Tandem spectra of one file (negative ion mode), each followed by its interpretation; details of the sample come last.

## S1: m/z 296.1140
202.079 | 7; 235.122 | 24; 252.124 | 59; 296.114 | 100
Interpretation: Ion C14H18NO6-, likely [M-H]- of C14H19NO6; structure open.

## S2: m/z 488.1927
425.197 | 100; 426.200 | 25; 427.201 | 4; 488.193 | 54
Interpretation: Ion formula probably C25H30NO9-.

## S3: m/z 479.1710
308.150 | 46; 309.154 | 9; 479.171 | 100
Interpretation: Ion formula probably C27H27O8-. A better scan would help confirm this.
